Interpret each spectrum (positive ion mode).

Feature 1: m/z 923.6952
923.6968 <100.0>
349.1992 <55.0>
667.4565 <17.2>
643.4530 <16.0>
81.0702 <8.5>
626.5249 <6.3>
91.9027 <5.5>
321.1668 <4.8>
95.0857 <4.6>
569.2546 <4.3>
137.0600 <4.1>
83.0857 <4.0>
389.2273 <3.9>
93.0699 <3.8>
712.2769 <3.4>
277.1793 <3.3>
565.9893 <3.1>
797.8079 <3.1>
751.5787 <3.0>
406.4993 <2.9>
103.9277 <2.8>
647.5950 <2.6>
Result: Tentative composition C55H96NaO9+. It comes off at 11.3 min.
Peaks:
81.0702 = C6H9+
83.0857 = C6H11+
93.0699 = C7H9+
95.0857 = C7H11+
137.0600 = C8H9O2+
277.1793 = C17H25O3+
321.1668 = C16H26NaO5+
349.1992 = C18H30NaO5+
389.2273 = C30H29+
626.5249 = C39H71NaO4+•
643.4530 = C37H64NaO7+
647.5950 = C40H80NaO4+
667.4565 = C39H64NaO7+
923.6968 = precursor

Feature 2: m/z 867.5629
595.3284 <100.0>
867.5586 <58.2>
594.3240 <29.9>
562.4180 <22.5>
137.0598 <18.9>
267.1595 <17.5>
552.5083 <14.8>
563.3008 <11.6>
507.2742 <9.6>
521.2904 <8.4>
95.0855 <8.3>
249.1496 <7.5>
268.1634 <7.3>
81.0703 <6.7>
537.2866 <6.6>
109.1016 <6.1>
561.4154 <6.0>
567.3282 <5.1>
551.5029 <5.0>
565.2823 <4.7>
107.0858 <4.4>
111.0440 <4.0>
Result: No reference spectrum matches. Formula: undetermined. Low-mass fragments fit 109.1016 C8H13+, 95.0855 C7H11+, 81.0703 C6H9+. It comes off at 11.3 min.

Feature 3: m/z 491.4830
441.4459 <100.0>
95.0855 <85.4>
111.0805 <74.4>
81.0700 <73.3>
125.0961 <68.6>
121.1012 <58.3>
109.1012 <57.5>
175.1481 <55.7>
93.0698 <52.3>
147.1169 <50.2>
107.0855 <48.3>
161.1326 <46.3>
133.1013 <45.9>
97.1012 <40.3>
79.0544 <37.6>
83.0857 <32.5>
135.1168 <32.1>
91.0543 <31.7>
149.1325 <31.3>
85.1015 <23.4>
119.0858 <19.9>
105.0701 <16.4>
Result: Tentative composition C33H63O2+. (p = 0.65). It comes off at 11.4 min.
Peaks:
79.0544 = C6H7+
81.0700 = C6H9+
83.0857 = C6H11+
85.1015 = C6H13+
91.0543 = C7H7+
93.0698 = C7H9+
95.0855 = C7H11+
97.1012 = C7H13+
105.0701 = C8H9+
107.0855 = C8H11+
109.1012 = C8H13+
111.0805 = C7H11O+
119.0858 = C9H11+
121.1012 = C9H13+
125.0961 = C8H13O+
133.1013 = C10H13+
135.1168 = C10H15+
147.1169 = C11H15+
149.1325 = C11H17+
161.1326 = C12H17+
175.1481 = C13H19+
441.4459 = C32H57+ (CH6O2 lost)

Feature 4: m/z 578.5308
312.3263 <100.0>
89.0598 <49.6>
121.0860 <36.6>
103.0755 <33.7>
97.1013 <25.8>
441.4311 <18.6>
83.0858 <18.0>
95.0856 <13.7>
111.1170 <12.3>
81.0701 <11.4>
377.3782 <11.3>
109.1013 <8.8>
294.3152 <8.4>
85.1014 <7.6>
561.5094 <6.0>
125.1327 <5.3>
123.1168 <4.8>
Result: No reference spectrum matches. Formula: undetermined. Low-mass fragments fit 125.1327 C9H17+, 121.0860 C5H13O3+, 111.1170 C8H15+, 109.1013 C8H13+, 103.0755 C5H11O2+, 97.1013 C7H13+, 95.0856 C7H11+, 89.0598 C4H9O2+, 85.1014 C6H13+, 83.0858 C6H11+, 81.0701 C6H9+. It comes off at 11.4 min.

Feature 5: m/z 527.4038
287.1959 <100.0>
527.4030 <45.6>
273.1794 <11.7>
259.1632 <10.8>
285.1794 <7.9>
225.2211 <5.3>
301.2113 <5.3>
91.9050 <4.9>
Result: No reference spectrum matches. Formula candidates: C27H56N2NaO6+ (70% of fragment height). It comes off at 11.5 min.

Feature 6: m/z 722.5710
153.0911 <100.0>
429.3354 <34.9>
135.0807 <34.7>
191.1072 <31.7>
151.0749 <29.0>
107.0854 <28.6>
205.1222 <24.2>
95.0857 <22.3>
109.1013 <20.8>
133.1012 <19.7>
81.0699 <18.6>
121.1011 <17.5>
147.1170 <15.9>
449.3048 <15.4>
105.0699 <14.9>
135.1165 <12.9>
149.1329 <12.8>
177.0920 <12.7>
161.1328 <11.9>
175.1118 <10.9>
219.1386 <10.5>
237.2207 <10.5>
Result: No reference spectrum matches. Formula candidates: C39H81NO8P+ (100% of fragment height). The first would be C39H80NO8P as [M+H]+. Assuming C39H81NO8P+: fragments: 449.3048 C23H46O6P+, 237.2207 C16H29O+, 219.1386 C14H19O2+, 205.1222 C13H17O2+, 191.1072 C12H15O2+, 177.0920 C11H13O2+, 175.1118 C12H15O+, 161.1328 C12H17+, 153.0911 C9H13O2+, 151.0749 C9H11O2+, 149.1329 C11H17+, 147.1170 C11H15+, 135.1165 C10H15+, 135.0807 C9H11O+, 133.1012 C10H13+, 121.1011 C9H13+, 109.1013 C8H13+, 107.0854 C8H11+, 105.0699 C8H9+, 95.0857 C7H11+, 81.0699 C6H9+. It comes off at 11.5 min.

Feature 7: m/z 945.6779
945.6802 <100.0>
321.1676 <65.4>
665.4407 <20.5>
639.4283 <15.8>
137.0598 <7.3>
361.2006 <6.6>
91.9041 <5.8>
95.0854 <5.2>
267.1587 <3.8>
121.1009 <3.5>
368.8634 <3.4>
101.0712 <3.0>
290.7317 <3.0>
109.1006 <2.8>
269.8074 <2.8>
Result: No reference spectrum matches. Formula: undetermined. Low-mass fragments fit 121.1009 C9H13+, 95.0854 C7H11+. It comes off at 11.5 min.

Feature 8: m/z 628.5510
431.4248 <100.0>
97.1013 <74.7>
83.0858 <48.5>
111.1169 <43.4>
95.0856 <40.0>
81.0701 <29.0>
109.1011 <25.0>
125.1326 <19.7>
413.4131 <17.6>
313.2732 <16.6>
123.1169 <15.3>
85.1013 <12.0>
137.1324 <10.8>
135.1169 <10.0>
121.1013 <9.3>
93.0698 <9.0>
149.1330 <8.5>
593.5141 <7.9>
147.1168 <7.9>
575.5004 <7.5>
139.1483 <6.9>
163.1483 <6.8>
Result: Tentative composition C37H74NO6+. (p = 0.69). It comes off at 11.6 min.
Peaks:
81.0701 = C6H9+
83.0858 = C6H11+
85.1013 = C6H13+
93.0698 = C7H9+
95.0856 = C7H11+
97.1013 = C7H13+
109.1011 = C8H13+
111.1169 = C8H15+
121.1013 = C9H13+
123.1169 = C9H15+
125.1326 = C9H17+
135.1169 = C10H15+
137.1324 = C10H17+
139.1483 = C10H19+
147.1168 = C11H15+
149.1330 = C11H17+
163.1483 = C12H19+
313.2732 = C19H37O3+
593.5141 = C37H69O5+ (H2O + NH3 lost)

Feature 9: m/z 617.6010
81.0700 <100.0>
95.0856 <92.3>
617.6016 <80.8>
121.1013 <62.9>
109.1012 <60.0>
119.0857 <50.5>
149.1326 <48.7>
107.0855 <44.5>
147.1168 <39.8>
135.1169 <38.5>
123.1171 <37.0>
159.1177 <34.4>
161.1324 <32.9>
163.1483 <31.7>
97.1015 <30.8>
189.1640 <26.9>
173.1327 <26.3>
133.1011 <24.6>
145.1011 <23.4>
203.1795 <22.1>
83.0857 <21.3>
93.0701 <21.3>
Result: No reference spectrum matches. Formula candidates: C45H77+ (95% of fragment height); C40H77N2O2+ (95% of fragment height). Low-mass fragments fit 173.1327 C13H17+, 163.1483 C12H19+, 161.1324 C12H17+, 149.1326 C11H17+, 147.1168 C11H15+, 145.1011 C11H13+, 135.1169 C10H15+, 133.1011 C10H13+, 123.1171 C9H15+, 121.1013 C9H13+, 119.0857 C9H11+, 109.1012 C8H13+, 107.0855 C8H11+, 97.1015 C7H13+, 95.0856 C7H11+, 93.0701 C7H9+, 83.0857 C6H11+, 81.0700 C6H9+. It comes off at 11.6 min.

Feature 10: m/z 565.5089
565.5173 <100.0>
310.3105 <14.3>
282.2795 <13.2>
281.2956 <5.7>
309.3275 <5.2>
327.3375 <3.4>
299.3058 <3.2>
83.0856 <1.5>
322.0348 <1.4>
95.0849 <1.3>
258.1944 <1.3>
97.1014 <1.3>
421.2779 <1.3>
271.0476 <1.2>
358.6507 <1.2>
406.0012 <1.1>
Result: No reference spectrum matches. Formula candidates: C38H65N2O+ (70% of fragment height). The first would be C38H64N2O as [M+H]+. Assuming C38H65N2O+: assigned ions: 327.3375 C20H43N2O+, 310.3105 C20H40NO+, 309.3275 C20H41N2+, 299.3058 C18H39N2O+, 282.2795 C18H36NO+, 281.2956 C18H37N2+, 97.1014 C7H13+, 95.0849 C7H11+, 83.0856 C6H11+. It comes off at 11.6 min.

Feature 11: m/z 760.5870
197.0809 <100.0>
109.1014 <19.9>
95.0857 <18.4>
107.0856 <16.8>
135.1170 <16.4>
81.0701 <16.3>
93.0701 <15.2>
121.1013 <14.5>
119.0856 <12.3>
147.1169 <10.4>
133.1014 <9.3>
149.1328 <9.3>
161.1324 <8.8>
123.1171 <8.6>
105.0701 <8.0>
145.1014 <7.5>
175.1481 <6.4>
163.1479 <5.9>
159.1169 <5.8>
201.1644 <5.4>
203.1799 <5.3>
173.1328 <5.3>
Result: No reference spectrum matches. Formula: undetermined. Low-mass fragments fit 173.1328 C13H17+, 163.1479 C12H19+, 161.1324 C12H17+, 159.1169 C12H15+, 149.1328 C11H17+, 147.1169 C11H15+, 145.1014 C11H13+, 135.1170 C10H15+, 133.1014 C10H13+, 123.1171 C9H15+, 121.1013 C9H13+, 119.0856 C9H11+, 109.1014 C8H13+, 107.0856 C8H11+, 105.0701 C8H9+, 95.0857 C7H11+, 93.0701 C7H9+, 81.0701 C6H9+. It comes off at 11.7 min.

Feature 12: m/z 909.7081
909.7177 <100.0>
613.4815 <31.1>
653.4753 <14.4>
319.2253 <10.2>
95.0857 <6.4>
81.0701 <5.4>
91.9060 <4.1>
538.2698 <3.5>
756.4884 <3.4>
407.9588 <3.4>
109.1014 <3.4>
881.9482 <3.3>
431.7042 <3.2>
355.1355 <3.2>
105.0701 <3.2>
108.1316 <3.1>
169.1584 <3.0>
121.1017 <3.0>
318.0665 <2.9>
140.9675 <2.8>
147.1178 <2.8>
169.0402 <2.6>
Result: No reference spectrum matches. Formula: undetermined. Low-mass fragments fit 121.1017 C9H13+, 109.1014 C8H13+, 105.0701 C8H9+, 95.0857 C7H11+, 81.0701 C6H9+. It comes off at 11.7 min.

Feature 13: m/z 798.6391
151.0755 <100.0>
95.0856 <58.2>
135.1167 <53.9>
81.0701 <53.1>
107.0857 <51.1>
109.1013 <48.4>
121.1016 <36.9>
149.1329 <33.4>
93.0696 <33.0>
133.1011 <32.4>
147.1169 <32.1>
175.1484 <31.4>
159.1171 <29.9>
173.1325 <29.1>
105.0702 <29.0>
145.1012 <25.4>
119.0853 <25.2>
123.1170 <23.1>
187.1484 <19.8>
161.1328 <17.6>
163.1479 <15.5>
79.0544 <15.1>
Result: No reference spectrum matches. Formula: undetermined. Low-mass fragments fit 173.1325 C13H17+, 163.1479 C12H19+, 161.1328 C12H17+, 159.1171 C12H15+, 149.1329 C11H17+, 147.1169 C11H15+, 145.1012 C11H13+, 135.1167 C10H15+, 133.1011 C10H13+, 123.1170 C9H15+, 121.1016 C9H13+, 119.0853 C9H11+, 109.1013 C8H13+, 107.0857 C8H11+, 105.0702 C8H9+, 95.0856 C7H11+, 93.0696 C7H9+, 81.0701 C6H9+, 79.0544 C6H7+. It comes off at 11.7 min.

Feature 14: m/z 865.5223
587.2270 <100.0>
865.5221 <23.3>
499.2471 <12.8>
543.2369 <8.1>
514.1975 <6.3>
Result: Tentative composition C53H70N4NaO5+. This ion alone may not settle the call. (p = 0.60). It comes off at 11.8 min.
Peaks:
543.2369 = C32H32N4NaO3+
587.2270 = C33H32N4NaO5+
865.5221 = precursor

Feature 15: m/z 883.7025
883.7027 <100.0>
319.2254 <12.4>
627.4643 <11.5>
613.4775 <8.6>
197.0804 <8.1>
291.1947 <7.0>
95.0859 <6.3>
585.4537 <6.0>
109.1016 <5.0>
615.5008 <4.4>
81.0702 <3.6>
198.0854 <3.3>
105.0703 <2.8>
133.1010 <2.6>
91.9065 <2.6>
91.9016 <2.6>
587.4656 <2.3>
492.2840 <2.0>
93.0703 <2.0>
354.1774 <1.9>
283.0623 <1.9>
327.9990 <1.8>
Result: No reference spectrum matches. Formula: undetermined. Low-mass fragments fit 133.1010 C10H13+, 109.1016 C8H13+, 105.0703 C8H9+, 95.0859 C7H11+, 93.0703 C7H9+, 81.0702 C6H9+. It comes off at 11.9 min.

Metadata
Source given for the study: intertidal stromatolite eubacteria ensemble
MS platform: Q Exactive
Preparation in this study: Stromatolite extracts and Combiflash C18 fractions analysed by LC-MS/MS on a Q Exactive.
Setting: intertidal pool
Data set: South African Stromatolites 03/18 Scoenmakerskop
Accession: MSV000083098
